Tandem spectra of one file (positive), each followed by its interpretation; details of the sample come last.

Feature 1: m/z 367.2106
Dominant (33-100%): [367.2099 [precursor]]
Intermediate (8-33%): [349.1996 [C20H29O5+]; 267.1563; 225.1100; 123.0415; 99.0439 [C5H7O2+]]
Minor (0-8%): [125.0959 [C8H13O+]; 123.0804 [C8H11O+]; 109.0646 [C7H9O+]; 107.0853 [C8H11+]]
The ion is C20H31O6+. This scan alone may not settle the call. Observed at 224 s.

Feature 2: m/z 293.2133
Dominant (33-100%): [293.2108 [precursor]; 275.2003 [C18H27O2+]; 151.1116 [C10H15O+]; 127.1115 [C8H15O+]; 107.0854 [C8H11+]; 95.0491 [C6H7O+]; 93.0698 [C7H9+]]
Intermediate (8-33%): [149.0960 [C10H13O+]; 123.0803 [C8H11O+]; 95.0854 [C7H11+]]
Best ion formula, uncertain: C18H29O3+. Observed at 270 s.

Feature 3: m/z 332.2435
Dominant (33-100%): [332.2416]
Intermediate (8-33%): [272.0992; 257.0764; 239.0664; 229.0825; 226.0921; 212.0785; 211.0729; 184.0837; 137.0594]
Best ion formula, uncertain: C17H34NO5+. This scan alone may not settle the call. Observed at 252 s.

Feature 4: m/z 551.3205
Dominant (33-100%): [551.3181 [precursor]]
Intermediate (8-33%): [533.3083 [C28H46NaO8+]; 435.2338 [C22H36NaO7+]; 335.1824 [C17H28NaO5+]; 251.1250 [C12H20NaO4+]]
Minor (0-8%): [493.2753 [C25H42NaO8+]; 393.2266 [C22H33O6+]; 309.1665 [C15H26NaO5+]; 265.1429 [C15H21O4+]; 165.0893 [C8H14NaO2+]]
Best ion formula, uncertain: C28H48NaO9+. Observed at 252 s.

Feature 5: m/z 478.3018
Dominant (33-100%): [101.0597 [C5H9O2+]; 83.0492 [C5H7O+]]
Intermediate (8-33%): [443.2664; 213.1122 [C11H17O4+]; 125.0961 [C8H13O+]; 123.0804 [C8H11O+]; 109.0647 [C7H9O+]; 107.0854 [C8H11+]; 99.0438 [C5H7O2+]; 95.0493 [C6H7O+]]
Best ion formula, uncertain: C23H44NO9+. Observed at 255 s.

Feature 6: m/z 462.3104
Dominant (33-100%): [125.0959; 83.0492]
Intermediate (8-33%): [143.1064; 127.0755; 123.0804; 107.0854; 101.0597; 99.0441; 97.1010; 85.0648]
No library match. Formula candidates: C29H40N3O2+ (score 0.19, explains 93%). By mass alone: 143.1064 C8H15O2+, 127.0755 C7H11O2+, 125.0959 C8H13O+, 123.0804 C8H11O+, 107.0854 C8H11+, 101.0597 C5H9O2+, 99.0441 C5H7O2+, 97.1010 C7H13+, 85.0648 C5H9O+, 83.0492 C5H7O+. Observed at 264 s.

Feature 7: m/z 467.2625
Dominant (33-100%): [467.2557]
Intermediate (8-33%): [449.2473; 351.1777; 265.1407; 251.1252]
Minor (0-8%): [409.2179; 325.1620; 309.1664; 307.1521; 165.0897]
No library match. No formula scored well. Observed at 228 s.

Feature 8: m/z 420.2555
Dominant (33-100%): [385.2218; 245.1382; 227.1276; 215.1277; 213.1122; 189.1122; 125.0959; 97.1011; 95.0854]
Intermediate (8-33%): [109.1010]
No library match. No formula scored well. By mass alone: 125.0959 C8H13O+, 109.1010 C8H13+, 97.1011 C7H13+, 95.0854 C7H11+. Observed at 261 s.

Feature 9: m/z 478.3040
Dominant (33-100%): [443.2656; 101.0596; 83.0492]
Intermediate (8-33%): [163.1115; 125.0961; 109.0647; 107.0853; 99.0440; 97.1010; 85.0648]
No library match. No formula scored well. Losses from the precursor: H2O + NH3 to 443.2656. By mass alone: 163.1115 C11H15O+, 125.0961 C8H13O+, 109.0647 C7H9O+, 107.0853 C8H11+, 101.0596 C5H9O2+, 99.0440 C5H7O2+, 97.1010 C7H13+, 85.0648 C5H9O+, 83.0492 C5H7O+. Observed at 253 s.

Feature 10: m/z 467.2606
Dominant (33-100%): [467.2583 [precursor]; 251.1251 [C12H20NaO4+]]
Intermediate (8-33%): [351.1787 [C17H28NaO6+]; 293.1357 [C14H22NaO5+]; 265.1409 [C13H22NaO4+]; 233.1146 [C12H18NaO3+]]
Minor (0-8%): [449.2490 [C23H38NaO7+]; 309.1666 [C15H26NaO5+]; 291.1565 [C15H24NaO4+]; 167.0678 [C7H12NaO3+]]
Best ion formula, uncertain: C23H40NaO8+. This scan alone may not settle the call. Observed at 240 s.

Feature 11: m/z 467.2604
Dominant (33-100%): [467.2605 [precursor]; 251.1251 [C12H20NaO4+]]
Intermediate (8-33%): [449.2479; 351.1770 [C17H28NaO6+]; 309.1672 [C15H26NaO5+]; 293.1359 [C14H22NaO5+]; 265.1406 [C13H22NaO4+]; 233.1143 [C12H18NaO3+]]
Minor (0-8%): [409.2201; 367.2107 [C20H31O6+]]
Best ion formula, uncertain: C23H40NaO8+. This scan alone may not settle the call. Observed at 231 s.

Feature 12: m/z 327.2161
Dominant (33-100%): [249.1847 [C16H25O2+]; 163.1116 [C11H15O+]]
Intermediate (8-33%): [155.1066 [C9H15O2+]; 137.0597 [C8H9O2+]; 127.1117 [C8H15O+]; 121.1010 [C9H13+]; 107.0854 [C8H11+]; 97.0648 [C6H9O+]; 93.0699 [C7H9+]; 81.0700 [C6H9+]]
Likely formula C18H30O5 ([M+H]+, ion C18H31O5+). Observed at 236 s.

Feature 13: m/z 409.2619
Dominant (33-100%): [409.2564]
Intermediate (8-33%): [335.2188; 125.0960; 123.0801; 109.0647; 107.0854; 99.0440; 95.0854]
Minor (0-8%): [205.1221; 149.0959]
Best ion formula, uncertain: C19H38NO8+. What was isolated is the M+1 isotope of that ion. Observed at 253 s.

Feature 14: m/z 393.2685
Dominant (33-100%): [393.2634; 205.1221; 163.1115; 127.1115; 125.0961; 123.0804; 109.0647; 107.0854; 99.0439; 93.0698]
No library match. No formula scored well. By mass alone: 163.1115 C11H15O+, 127.1115 C8H15O+, 125.0961 C8H13O+, 123.0804 C8H11O+, 109.0647 C7H9O+, 107.0854 C8H11+, 99.0439 C5H7O2+, 93.0698 C7H9+. Observed at 266 s.

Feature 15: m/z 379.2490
Dominant (33-100%): [379.2463 [precursor]]
Intermediate (8-33%): [251.1251; 209.1170 [C12H17O3+]]
Minor (0-8%): [191.1057 [C12H15O2+]; 163.1114 [C11H15O+]; 125.0960 [C8H13O+]; 121.1009 [C9H13+]; 107.0854 [C8H11+]; 95.0854 [C7H11+]; 93.0698 [C7H9+]]
Likely formula C22H34O5 ([M+H]+, ion C22H35O5+). Observed at 268 s.

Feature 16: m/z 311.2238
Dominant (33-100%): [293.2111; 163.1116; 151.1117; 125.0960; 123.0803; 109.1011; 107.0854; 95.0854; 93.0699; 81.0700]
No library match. No formula scored well. By mass alone: 109.1011 C8H13+, 107.0854 C8H11+, 95.0854 C7H11+, 93.0699 C7H9+, 81.0700 C6H9+. Observed at 270 s.

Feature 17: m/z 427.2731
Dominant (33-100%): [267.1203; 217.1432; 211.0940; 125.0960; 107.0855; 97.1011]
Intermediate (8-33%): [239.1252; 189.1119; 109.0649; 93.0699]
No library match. No formula scored well. By mass alone: 125.0960 C8H13O+, 109.0649 C7H9O+, 107.0855 C8H11+, 97.1011 C7H13+, 93.0699 C7H9+. Observed at 246 s.

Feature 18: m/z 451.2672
Dominant (33-100%): [451.2675 [precursor]]
Intermediate (8-33%): [433.2568 [C23H38NaO6+]; 309.1670 [C15H26NaO5+]; 251.1251 [C12H20NaO4+]]
Minor (0-8%): [393.2252; 335.1824 [C17H28NaO5+]; 293.1359 [C14H22NaO5+]; 291.1566 [C15H24NaO4+]; 167.0679 [C7H12NaO3+]; 125.0959 [C8H13O+]]
Best ion formula, uncertain: C23H40NaO7+. The call may need more than this one scan. Observed at 247 s.

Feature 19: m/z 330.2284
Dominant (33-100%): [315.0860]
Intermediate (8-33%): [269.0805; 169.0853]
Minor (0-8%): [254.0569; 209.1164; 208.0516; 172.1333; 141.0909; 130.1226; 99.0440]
Best ion formula, uncertain: C17H32NO5+. This scan alone may not settle the call. Some main peaks are unassigned, so the spectrum may be mixed. Observed at 225 s.

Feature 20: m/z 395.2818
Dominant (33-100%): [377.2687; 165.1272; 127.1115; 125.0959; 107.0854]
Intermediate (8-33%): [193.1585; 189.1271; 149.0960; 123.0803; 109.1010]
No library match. Formula candidates: C20H43O5S+ (score 0.17, explains 86%); C22H40N2O2P+ (score 0.10, explains 90%). By mass alone: 165.1272 C11H17O+, 149.0960 C10H13O+, 127.1115 C8H15O+, 125.0959 C8H13O+, 123.0803 C8H11O+, 109.1010 C8H13+, 107.0854 C8H11+. Observed at 268 s.

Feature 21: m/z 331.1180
Dominant (33-100%): [331.1176 [precursor]]
Intermediate (8-33%): [271.0962 [C16H15O4+]; 238.0624 [C15H10O3+•]; 228.0778 [C14H12O3+•]; 211.0750 [C14H11O2+]; 183.0804 [C13H11O+]; 181.0645 [C13H9O+]; 165.0697 [C13H9+]]
Minor (0-8%): [256.0729 [C15H12O4+•]; 243.1011 [C15H15O3+]]
Likely formula C18H18O6 ([M+H]+, ion C18H19O6+). Observed at 251 s.

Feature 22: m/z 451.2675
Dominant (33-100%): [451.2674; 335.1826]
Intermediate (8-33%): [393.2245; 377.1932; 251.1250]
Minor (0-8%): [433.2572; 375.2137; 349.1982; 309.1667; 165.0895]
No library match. Formula candidates: C23H40NaO7+ (score 0.34, explains 96%). Observed at 241 s.

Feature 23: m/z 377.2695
Dominant (33-100%): [193.1585; 189.1272; 165.1272; 155.1065; 149.0959; 127.1115; 125.0959; 123.0803; 107.0854; 95.0854]
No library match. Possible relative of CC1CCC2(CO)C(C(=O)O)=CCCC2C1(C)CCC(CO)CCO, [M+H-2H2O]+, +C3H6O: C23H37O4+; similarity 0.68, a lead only. Formula candidates: C23H37O4+ (score 0.87, explains 100%). If C23H37O4+: fragments: 193.1585 C13H21O+, 189.1272 C13H17O+, 165.1272 C11H17O+, 155.1065 C9H15O2+, 149.0959 C10H13O+, 127.1115 C8H15O+, 125.0959 C8H13O+, 123.0803 C8H11O+, 107.0854 C8H11+, 95.0854 C7H11+. Observed at 268 s.

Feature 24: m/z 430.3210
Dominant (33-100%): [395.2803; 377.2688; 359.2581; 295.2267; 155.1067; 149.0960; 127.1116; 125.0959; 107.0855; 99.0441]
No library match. No formula scored well. By mass alone: 155.1067 C9H15O2+, 149.0960 C10H13O+, 127.1116 C8H15O+, 125.0959 C8H13O+, 107.0855 C8H11+, 99.0441 C5H7O2+. Observed at 266 s.

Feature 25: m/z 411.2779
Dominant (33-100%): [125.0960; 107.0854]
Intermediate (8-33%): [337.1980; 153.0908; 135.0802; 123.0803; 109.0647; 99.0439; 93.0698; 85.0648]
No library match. No formula scored well. By mass alone: 135.0802 C9H11O+, 125.0960 C8H13O+, 123.0803 C8H11O+, 109.0647 C7H9O+, 107.0854 C8H11+, 99.0439 C5H7O2+, 93.0698 C7H9+, 85.0648 C5H9O+. Observed at 240 s.

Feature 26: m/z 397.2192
Dominant (33-100%): [397.2214 [precursor]; 227.1276 [C12H19O4+]; 189.1119 [C9H17O4+]; 125.0960 [C8H13O+]; 97.1011 [C7H13+]]
Intermediate (8-33%): [245.1380 [C12H21O5+]; 109.1011 [C8H13+]; 107.0854 [C8H11+]; 83.0856 [C6H11+]; 81.0700 [C6H9+]]
Best ion formula, uncertain: C19H34NaO7+. This ion alone may not settle the call. Observed at 262 s.

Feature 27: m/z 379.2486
Dominant (33-100%): [379.2466 [precursor]]
Intermediate (8-33%): [361.2370 [C22H33O4+]; 251.1250; 209.1170 [C12H17O3+]; 151.1116 [C10H15O+]; 127.1116 [C8H15O+]; 125.0959 [C8H13O+]; 111.0804 [C7H11O+]; 107.0854 [C8H11+]; 95.0854 [C7H11+]]
Likely formula C22H34O5 ([M+H]+, ion C22H35O5+). Observed at 261 s.

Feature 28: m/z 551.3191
Dominant (33-100%): [551.3173 [precursor]; 335.1826 [C17H28NaO5+]]
Intermediate (8-33%): [533.3068 [C28H46NaO8+]; 435.2322; 393.2245 [C20H34NaO6+]; 349.1967 [C18H30NaO5+]; 251.1247 [C12H20NaO4+]; 184.0733 [C9H12O4+•]]
Minor (0-8%): [409.2191 [C20H34NaO7+]; 191.1045 [C10H16NaO2+]]
Best ion formula, uncertain: C28H48NaO9+. Observed at 267 s.

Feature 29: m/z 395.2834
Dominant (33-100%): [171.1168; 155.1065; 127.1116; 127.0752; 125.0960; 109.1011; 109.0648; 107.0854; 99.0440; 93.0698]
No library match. No formula scored well. By mass alone: 171.1168 C13H15+, 155.1065 C9H15O2+, 127.1116 C8H15O+, 127.0752 C7H11O2+, 125.0960 C8H13O+, 109.1011 C8H13+, 109.0648 C7H9O+, 107.0854 C8H11+, 99.0440 C5H7O2+, 93.0698 C7H9+. Observed at 250 s.

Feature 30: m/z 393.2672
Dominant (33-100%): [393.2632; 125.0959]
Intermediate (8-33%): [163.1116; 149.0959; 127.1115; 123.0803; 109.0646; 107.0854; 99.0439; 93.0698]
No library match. Formula candidates: C20H41O5S+ (score 0.80, explains 95%). If right, neutral C20H40O5S, [M+H]+. If C20H41O5S+: fragment formulas: 163.1116 C11H15O+, 149.0959 C10H13O+, 127.1115 C8H15O+, 125.0959 C8H13O+, 123.0803 C8H11O+, 109.0646 C7H9O+, 107.0854 C8H11+, 99.0439 C5H7O2+, 93.0698 C7H9+. Observed at 242 s.

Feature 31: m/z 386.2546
Dominant (33-100%): [351.2160 [C20H31O5+]; 333.2056 [C20H29O4+]]
Intermediate (8-33%): [315.1941 [C20H27O3+]; 293.1747 [C17H25O4+]; 209.1167 [C12H17O3+]; 195.1007 [C11H15O3+]; 189.1269 [C13H17O+]; 183.1013 [C10H15O3+]; 107.0854 [C8H11+]; 99.0441 [C5H7O2+]]
Best ion formula, uncertain: C20H36NO6+. Observed at 241 s.

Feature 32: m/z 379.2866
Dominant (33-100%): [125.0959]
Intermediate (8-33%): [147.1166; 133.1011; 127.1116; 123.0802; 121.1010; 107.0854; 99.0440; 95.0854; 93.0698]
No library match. Formula candidates: C20H43O4S+ (score 0.86, explains 96%). If right, neutral C20H42O4S, [M+H]+. If C20H43O4S+: peaks explained: 147.1166 C11H15+, 133.1011 C10H13+, 127.1116 C8H15O+, 125.0959 C8H13O+, 123.0802 C8H11O+, 121.1010 C9H13+, 107.0854 C8H11+, 99.0440 C5H7O2+, 95.0854 C7H11+, 93.0698 C7H9+. Observed at 230 s.

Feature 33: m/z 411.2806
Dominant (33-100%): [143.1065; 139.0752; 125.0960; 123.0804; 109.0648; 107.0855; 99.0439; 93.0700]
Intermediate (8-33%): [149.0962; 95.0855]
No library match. No formula scored well. By mass alone: 149.0962 C10H13O+, 143.1065 C8H15O2+, 125.0960 C8H13O+, 123.0804 C8H11O+, 109.0648 C7H9O+, 107.0855 C8H11+, 99.0439 C5H7O2+, 95.0855 C7H11+, 93.0700 C7H9+. Observed at 227 s.

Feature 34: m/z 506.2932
Dominant (33-100%): [471.2583 [C24H39O9+]; 245.1381 [C12H21O5+]; 227.1276 [C12H19O4+]; 125.0960 [C8H13O+]]
Intermediate (8-33%): [453.2476 [C24H37O8+]; 283.1537 [C15H23O5+]; 191.1064 [C12H15O2+]; 189.1118 [C9H17O4+]; 181.1221 [C11H17O2+]; 163.1116 [C11H15O+]]
Best ion formula, uncertain: C24H44NO10+. Observed at 262 s.

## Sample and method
Study organism: Homo sapiens
Mass spectrometer: Q Exactive
Extract: ethanol
Setting: house
Material: surface swab
Title: Homechem LCMS data
